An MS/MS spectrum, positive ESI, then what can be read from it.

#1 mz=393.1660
120.081:999[C8H10N+] 315.133:793[C17H19N2O4+ (C2H6O3 lost)] 200.070:569[C12H10NO2+] 149.023:559[C8H5O3+] 180.102:462[C10H14NO2+] 333.144:400[C17H21N2O5+ (C2H4O2 lost)] 357.143:391[C19H21N2O5+ (2 H2O lost)] 297.122:377[C17H17N2O3+ (C2H8O4 lost)] 98.060:357[C5H8NO+] 393.167:356[precursor] 150.056:342[C8H8NO2+] 70.065:314[C4H8N+] 168.065:312[C8H10NO3+] 375.155:293[C19H23N2O6+ (H2O lost)] 150.026:277 260.091:167[C14H14NO4+] 255.113:163[C15H15N2O2+] 172.076:154[C11H10NO+] 116.071:137[C5H10NO2+] 278.138:99[C15H20NO4+] 131.049:97[C9H7O+] 99.044:93[C5H7O2+] 186.076:87[C8H12NO4+] 200.107:81[C13H14NO+] 89.060:80[C4H9O2+] 86.096:78[C5H12N+] 196.061:78[C9H10NO4+] 228.067:75[C13H10NO3+] 121.065:74[C8H9O+] 163.076:74[C10H11O2+] 187.835:68 218.119:61 78.025:57
-> Best ion formula, uncertain: C19H25N2O7+. Confidence 0.63. It comes off at 3.1 min.

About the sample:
Organism or sample type: Homo sapiens
MS platform: Q Exactive
Study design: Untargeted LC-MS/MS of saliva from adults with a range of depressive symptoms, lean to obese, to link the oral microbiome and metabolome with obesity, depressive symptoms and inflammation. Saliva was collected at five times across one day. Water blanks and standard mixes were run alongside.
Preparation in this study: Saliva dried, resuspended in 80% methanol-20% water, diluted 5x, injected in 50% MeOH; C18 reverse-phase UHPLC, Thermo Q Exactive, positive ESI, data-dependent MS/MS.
Time: 12:00 h
Material: saliva
Extract: 80% methanol
Dataset: SEED - Saliva Dataset
Keywords: saliva, human, SEED
Repository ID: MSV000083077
